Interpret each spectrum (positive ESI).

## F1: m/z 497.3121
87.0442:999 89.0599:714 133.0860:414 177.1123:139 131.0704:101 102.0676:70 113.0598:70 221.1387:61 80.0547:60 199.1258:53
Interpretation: Fragments with one fitting formula: 133.0860 C6H13O3+, 131.0704 C6H11O3+, 113.0598 C6H9O2+, 89.0599 C4H9O2+, 87.0442 C4H7O2+. Candidate ion formulas, none certain: C27H45O8+ (score 0.18, explains 81%). Retention time: 5.3 min.

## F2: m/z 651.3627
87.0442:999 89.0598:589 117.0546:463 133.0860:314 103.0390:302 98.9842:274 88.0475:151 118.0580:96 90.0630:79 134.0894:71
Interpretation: C27H56NO16+; most likely C27H52O16 as [M+NH4]+. No structure assigned. What was isolated is the M+1 isotope of that ion. Retention time: 5.5 min.

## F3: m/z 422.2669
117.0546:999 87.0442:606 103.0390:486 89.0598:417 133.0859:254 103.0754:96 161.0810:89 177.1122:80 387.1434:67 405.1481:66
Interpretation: Fragments with one fitting formula: 161.0810 C7H13O4+, 133.0859 C6H13O3+, 117.0546 C5H9O3+, 103.0754 C5H11O2+, 103.0390 C4H7O3+, 89.0598 C4H9O2+, 87.0442 C4H7O2+. Candidate ion formulas, none certain: C20H41NO6P+ (score 0.48, explains 76%). Retention time: 5.9 min.

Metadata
Source given for the study: environmental samples
MS platform: Q Exactive
Study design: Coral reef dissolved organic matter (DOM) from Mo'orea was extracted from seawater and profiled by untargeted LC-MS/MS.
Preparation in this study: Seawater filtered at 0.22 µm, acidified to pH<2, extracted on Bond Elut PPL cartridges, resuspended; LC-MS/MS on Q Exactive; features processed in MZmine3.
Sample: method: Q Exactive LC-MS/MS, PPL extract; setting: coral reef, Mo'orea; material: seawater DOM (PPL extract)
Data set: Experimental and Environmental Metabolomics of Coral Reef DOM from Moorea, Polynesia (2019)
